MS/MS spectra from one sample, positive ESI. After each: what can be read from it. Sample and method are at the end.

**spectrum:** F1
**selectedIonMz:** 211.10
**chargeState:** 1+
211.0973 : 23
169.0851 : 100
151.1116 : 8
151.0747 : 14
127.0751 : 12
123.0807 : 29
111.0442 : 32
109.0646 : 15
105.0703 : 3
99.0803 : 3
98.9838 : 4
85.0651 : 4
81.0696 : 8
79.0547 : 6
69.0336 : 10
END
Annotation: Small ions: 81.0696 C6H9+, 79.0547 C6H7+. Retention time: 4.0 min.

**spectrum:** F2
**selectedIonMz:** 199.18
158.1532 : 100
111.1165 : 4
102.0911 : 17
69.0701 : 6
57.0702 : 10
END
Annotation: Small ions: 102.0911 C5H12NO+, 69.0701 C5H9+, 57.0702 C4H9+. Retention time: 4.0 min.

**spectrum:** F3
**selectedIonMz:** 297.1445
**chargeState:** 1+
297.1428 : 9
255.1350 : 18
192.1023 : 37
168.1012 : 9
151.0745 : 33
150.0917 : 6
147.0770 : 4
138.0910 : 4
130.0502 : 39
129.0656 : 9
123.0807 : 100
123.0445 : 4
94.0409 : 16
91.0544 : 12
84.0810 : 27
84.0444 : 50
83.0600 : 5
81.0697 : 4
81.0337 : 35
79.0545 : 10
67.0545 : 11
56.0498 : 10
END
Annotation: Small ions: 150.0917 C9H12NO+, 130.0502 C5H8NO3+, 129.0656 C5H9N2O2+, 123.0807 C8H11O+, 91.0544 C7H7+, 84.0810 C5H10N+, 84.0444 C4H6NO+, 81.0337 C5H5O+, 79.0545 C6H7+, 67.0545 C5H7+, 56.0498 C3H6N+. Retention time: 4.1 min.

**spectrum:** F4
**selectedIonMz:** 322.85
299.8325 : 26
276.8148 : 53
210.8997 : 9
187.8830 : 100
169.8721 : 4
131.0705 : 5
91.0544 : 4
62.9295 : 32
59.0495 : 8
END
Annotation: Reads as inorganic or metal-containing ion. Retention time: 4.1 min.

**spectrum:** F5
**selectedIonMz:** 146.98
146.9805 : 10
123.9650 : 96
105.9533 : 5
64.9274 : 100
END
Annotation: Reads as inorganic or metal-containing ion. Retention time: 4.1 min.

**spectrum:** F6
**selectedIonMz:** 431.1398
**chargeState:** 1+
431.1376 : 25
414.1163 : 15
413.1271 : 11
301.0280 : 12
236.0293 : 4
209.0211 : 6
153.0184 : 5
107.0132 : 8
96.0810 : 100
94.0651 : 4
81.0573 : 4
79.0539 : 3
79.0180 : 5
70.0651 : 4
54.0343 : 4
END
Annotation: Small ions: 96.0810 C6H10N+, 79.0180 C5H3O+. Retention time: 4.1 min.

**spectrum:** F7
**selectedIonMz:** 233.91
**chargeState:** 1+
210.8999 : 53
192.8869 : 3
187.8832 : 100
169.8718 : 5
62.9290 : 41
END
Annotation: Reads as inorganic or metal-containing ion. Retention time: 4.1 min.

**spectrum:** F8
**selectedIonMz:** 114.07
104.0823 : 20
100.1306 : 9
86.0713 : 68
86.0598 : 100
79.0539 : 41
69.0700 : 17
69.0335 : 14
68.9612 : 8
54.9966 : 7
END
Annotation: No annotation. Retention time: 4.2 min.

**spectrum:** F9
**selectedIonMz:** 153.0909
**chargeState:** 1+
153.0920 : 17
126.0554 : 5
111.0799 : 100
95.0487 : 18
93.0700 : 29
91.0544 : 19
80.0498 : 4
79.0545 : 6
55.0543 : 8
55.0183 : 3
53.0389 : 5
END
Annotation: Small ions: 95.0487 C6H7O+, 93.0700 C7H9+, 91.0544 C7H7+, 79.0545 C6H7+, 55.0543 C4H7+. Retention time: 4.2 min.

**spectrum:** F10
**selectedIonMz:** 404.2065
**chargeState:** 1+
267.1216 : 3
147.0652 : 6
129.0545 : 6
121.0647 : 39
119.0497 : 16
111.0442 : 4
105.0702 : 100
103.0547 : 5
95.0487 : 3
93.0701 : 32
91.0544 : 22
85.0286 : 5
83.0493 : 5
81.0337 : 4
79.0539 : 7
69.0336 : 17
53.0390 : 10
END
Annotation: Small ions: 147.0652 C6H11O4+, 129.0545 C6H9O3+, 121.0647 C8H9O+, 105.0702 C8H9+, 93.0701 C7H9+, 91.0544 C7H7+, 79.0539 C6H7+, 69.0336 C4H5O+, 53.0390 C4H5+. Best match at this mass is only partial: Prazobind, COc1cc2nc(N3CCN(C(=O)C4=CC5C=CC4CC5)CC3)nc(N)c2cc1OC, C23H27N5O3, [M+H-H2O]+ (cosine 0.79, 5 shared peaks). Retention time: 4.3 min.

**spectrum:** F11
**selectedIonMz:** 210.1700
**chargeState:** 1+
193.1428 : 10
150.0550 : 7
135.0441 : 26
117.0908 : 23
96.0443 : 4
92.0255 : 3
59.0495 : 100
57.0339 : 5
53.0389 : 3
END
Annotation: Unassigned. Retention time: 4.4 min.

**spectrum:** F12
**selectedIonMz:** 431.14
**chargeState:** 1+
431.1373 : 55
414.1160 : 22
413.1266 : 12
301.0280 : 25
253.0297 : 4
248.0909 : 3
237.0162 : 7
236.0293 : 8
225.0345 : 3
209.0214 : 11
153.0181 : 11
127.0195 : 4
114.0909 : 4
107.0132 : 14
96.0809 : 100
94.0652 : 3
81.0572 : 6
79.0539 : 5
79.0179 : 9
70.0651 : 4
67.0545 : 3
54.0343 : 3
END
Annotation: Small ions: 96.0809 C6H10N+, 79.0179 C5H3O+. Retention time: 4.4 min.

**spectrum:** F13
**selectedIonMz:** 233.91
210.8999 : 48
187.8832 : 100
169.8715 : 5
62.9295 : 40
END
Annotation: Reads as inorganic or metal-containing ion. Retention time: 4.4 min.

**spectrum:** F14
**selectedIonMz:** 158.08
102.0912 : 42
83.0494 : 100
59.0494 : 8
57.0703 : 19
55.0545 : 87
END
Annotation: Small ions: 102.0912 C5H12NO+, 83.0494 C5H7O+, 59.0494 C3H7O+, 57.0703 C4H9+, 55.0545 C4H7+. Retention time: 4.4 min.

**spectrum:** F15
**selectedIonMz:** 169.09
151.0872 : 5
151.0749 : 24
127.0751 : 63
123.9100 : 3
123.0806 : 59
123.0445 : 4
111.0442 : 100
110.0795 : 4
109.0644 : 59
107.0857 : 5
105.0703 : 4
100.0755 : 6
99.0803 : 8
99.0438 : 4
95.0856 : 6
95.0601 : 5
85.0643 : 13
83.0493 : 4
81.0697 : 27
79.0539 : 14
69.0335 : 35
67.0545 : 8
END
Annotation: No annotation. Retention time: 4.4 min.

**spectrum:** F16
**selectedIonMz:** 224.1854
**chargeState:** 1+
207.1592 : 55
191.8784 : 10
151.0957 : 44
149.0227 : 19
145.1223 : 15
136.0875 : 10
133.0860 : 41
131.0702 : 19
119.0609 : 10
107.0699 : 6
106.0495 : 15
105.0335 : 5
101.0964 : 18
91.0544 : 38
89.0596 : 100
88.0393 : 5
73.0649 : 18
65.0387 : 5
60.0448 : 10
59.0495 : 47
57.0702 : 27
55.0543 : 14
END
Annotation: Small ions: 107.0699 C4H11O3+. Retention time: 4.5 min.

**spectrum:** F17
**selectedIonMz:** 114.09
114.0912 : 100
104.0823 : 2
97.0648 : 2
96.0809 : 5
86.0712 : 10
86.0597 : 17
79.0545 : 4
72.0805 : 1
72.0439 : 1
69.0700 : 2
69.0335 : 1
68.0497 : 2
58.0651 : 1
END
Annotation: Small ions: 97.0648 C6H9O+, 96.0809 C6H10N+, 86.0712 C3H8N3+, 86.0597 C4H8NO+, 72.0805 C4H10N+, 72.0439 C3H6NO+, 69.0700 C5H9+, 69.0335 C4H5O+, 68.0497 C4H6N+, 58.0651 C3H8N+. Retention time: 4.5 min.

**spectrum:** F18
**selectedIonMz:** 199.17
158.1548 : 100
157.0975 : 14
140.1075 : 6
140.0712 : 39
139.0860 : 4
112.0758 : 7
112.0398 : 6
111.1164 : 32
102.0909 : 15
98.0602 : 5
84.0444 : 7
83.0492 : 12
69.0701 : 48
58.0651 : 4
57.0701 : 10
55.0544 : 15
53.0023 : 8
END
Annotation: Small ions: 111.1164 C8H15+, 83.0492 C5H7O+, 69.0701 C5H9+, 57.0701 C4H9+, 55.0544 C4H7+. Retention time: 4.5 min.

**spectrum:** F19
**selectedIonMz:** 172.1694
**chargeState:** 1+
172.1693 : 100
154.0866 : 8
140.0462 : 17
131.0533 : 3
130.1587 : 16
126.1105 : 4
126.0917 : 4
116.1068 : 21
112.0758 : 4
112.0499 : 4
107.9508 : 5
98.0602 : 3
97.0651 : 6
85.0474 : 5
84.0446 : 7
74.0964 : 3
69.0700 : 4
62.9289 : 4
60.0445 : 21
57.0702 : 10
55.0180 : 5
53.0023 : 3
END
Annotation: Small ions: 130.1587 C8H20N+, 116.1068 C6H14NO+, 74.0964 C4H12N+, 69.0700 C5H9+, 60.0445 C2H6NO+, 57.0702 C4H9+. Retention time: 4.5 min.

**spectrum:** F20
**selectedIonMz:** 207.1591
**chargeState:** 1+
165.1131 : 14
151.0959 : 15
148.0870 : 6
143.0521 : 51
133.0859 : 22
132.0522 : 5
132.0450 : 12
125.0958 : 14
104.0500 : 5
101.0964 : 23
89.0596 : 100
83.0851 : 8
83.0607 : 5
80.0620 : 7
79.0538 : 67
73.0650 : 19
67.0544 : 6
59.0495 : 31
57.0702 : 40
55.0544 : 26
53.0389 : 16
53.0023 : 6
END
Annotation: Small ions: 165.1131 C8H13N4+, 148.0870 C8H10N3+, 133.0859 C6H13O3+, 101.0964 C6H13O+, 89.0596 C4H9O2+, 73.0650 C4H9O+, 59.0495 C3H7O+, 57.0702 C4H9+. Retention time: 4.5 min.

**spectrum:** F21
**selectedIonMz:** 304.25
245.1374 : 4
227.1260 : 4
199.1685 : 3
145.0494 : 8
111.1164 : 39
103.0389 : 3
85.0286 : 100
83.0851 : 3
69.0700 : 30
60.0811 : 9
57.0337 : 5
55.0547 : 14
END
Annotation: Small ions: 111.1164 C8H15+, 85.0286 C4H5O2+, 69.0700 C5H9+, 60.0811 C3H10N+. Retention time: 4.5 min.

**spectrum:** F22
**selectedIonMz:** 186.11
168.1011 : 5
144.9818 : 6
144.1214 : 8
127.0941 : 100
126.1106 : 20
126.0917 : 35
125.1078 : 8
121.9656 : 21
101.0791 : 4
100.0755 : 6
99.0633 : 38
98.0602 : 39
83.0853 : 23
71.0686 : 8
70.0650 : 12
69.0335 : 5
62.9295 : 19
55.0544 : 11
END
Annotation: Unassigned. Retention time: 4.5 min.

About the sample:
Species: Homo sapiens
Acquired on: Q Exactive
Sample metadata: clinical group: resistant hypertension patients; method: pHILIC, Q Exactive, positive mode MS/MS; extract: chloroform/methanol/water (1:3:1); material: urine; smoking: ExSmoker
Study: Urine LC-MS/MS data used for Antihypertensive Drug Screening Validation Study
